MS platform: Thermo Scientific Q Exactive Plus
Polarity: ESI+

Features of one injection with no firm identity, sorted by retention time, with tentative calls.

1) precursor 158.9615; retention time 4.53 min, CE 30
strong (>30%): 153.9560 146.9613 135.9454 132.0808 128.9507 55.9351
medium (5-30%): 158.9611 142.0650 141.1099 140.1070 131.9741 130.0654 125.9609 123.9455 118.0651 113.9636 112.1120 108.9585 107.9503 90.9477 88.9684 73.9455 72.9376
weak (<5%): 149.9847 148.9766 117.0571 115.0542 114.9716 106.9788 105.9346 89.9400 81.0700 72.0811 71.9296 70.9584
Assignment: Likely inorganic or metal-containing ion. The spectrum may be mixed.

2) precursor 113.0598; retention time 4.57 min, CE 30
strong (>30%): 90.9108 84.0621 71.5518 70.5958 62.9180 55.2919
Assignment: Ion formula probably C6H9O2+. Much of the strong signal is not assigned to this ion. The spectrum may be mixed.

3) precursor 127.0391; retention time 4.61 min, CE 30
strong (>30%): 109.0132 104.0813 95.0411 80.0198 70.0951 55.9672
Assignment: Ion formula probably C6H7O3+. This ion alone may not settle the call. Much of the strong signal is not assigned to this ion.

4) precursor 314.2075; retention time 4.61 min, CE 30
strong (>30%): 314.2077 [C15H28N3O4+ (precursor)] 110.0713 [C5H8N3+] 103.0390 [C4H7O3+]
medium (5-30%): 297.1545 279.1437 268.2021 [C14H26N3O2+ loss of CH2O2] 265.0818 191.0921 177.1127 156.0773 [C6H10N3O2+] 147.0651 [C6H11O4+] 133.0859 131.0706 [C6H11O3+] 95.0603 [C5H7N2+] 89.0598 87.0442 [C4H7O2+]
weak (<5%): 285.1087 280.1436 270.2195 269.1862 269.1598 251.1492 239.1025 219.0773 207.1221 175.0975 [C8H15O4+] 116.0703 112.0872 103.0756 [C5H11O2+] 84.0813 83.0606 72.0812 59.0498
Assignment: Ion formula probably C15H28N3O4+. The spectrum may be mixed.

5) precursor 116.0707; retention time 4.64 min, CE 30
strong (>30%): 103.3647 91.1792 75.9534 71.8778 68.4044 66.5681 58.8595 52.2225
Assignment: Ion formula probably C5H10NO2+. This scan alone may not settle the call. Much of the strong signal is not assigned to this ion.

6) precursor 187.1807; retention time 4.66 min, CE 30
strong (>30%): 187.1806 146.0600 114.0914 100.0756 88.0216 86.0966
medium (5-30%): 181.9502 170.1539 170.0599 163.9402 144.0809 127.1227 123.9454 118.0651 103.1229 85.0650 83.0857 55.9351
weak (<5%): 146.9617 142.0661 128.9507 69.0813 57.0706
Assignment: C10H23N2O+; most likely C10H22N2O as [M+H]+. No structure assigned. The spectrum may be mixed.

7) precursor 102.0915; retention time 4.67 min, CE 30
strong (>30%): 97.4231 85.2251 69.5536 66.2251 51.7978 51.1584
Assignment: Ion formula probably C5H12NO+. This scan alone may not settle the call. Much of the strong signal is not assigned to this ion. The spectrum may be mixed.

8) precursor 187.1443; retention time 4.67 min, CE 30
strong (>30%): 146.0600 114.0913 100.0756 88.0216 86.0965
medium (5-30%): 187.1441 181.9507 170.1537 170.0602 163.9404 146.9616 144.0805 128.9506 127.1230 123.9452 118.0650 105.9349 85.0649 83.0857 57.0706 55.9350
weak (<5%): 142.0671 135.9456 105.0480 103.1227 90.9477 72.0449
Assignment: Composition C9H19N2O2+; not identified further. This scan alone may not settle the call. The spectrum may be mixed.

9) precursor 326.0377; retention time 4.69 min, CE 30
strong (>30%): 326.0376 [C11H12N5O3S2+ (precursor)] 308.0269 [C11H10N5O2S2+ loss of H2O] 233.0366 [C9H7N5OS+•] 98.9841
medium (5-30%): 308.1247 295.0197 [C10H9N5O2S2+•] 279.9957 [C9H6N5O2S2+ loss of C2H6O] 261.0310 [C10H7N5O2S+•] 260.0241 [C10H6N5O2S+ loss of CH6OS] 246.0438 [C10H8N5OS+ loss of CH4O2S] 236.0919 232.0287 [C9H6N5OS+ loss of C2H6O2S] 174.9925 89.0597
weak (<5%): 309.0309 290.1046 280.0284 279.0238 [C10H9N5OS2+•] 265.0084 [C9H7N5OS2+•] 264.0016 [C9H6N5OS2+ from *c1sc2nc3nc(N)[nH]c(=O)c3nc2c1SC] 263.0895 262.0365 251.0002 249.0727 248.0663 234.0424 223.0950 222.0877 [C10H12N3O3+] 205.0852 193.0839 133.0856 103.8598 70.0655 [C4H8N+] 67.9204
Assignment: [M+H]+ of C11H11N5O3S2, probably Urothion, CSc1c(C(O)CO)sc2nc3nc(N)[nH]c(=O)c3nc12.
Ranked candidates for C11H11N5O3S2 [M+H]+: Urothion, CSc1c(C(O)CO)sc2nc3nc(N)[nH]c(=O)c3nc12 (0.75) | other (0.25)

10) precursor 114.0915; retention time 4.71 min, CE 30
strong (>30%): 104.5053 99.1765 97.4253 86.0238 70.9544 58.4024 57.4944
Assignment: Ion formula probably C6H12NO+. This scan alone may not settle the call. Much of the strong signal is not assigned to this ion.

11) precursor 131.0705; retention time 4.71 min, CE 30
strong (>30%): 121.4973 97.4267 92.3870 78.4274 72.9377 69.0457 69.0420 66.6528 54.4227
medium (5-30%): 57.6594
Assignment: Ion formula probably C6H11O3+. This scan alone may not settle the call. Much of the strong signal is not assigned to this ion.

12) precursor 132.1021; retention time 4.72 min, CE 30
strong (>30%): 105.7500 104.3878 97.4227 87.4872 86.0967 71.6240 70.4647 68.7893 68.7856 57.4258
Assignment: Composition C6H14NO2+; not identified further. This scan alone may not settle the call. Much of the strong signal is not assigned to this ion.

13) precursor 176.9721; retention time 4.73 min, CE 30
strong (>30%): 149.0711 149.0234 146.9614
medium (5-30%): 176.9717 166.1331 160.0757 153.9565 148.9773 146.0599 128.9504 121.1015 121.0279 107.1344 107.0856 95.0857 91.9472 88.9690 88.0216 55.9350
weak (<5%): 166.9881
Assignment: Likely inorganic or metal-containing ion.

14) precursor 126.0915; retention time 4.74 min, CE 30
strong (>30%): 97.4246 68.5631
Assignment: Ion formula probably C7H12NO+. This scan alone may not settle the call. Much of the strong signal is not assigned to this ion.

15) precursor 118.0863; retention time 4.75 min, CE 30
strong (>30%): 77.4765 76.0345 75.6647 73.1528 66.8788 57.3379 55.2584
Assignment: Ion formula probably C5H12NO2+. This scan alone may not settle the call. Much of the strong signal is not assigned to this ion.

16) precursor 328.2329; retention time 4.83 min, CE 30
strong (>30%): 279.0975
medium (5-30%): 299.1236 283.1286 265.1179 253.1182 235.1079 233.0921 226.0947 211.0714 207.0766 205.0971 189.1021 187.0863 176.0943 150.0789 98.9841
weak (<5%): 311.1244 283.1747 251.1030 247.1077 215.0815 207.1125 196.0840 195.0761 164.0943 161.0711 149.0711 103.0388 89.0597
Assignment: Ion formula probably C14H34NO7+. The call may need more than this one scan. Much of the strong signal is not assigned to this ion.
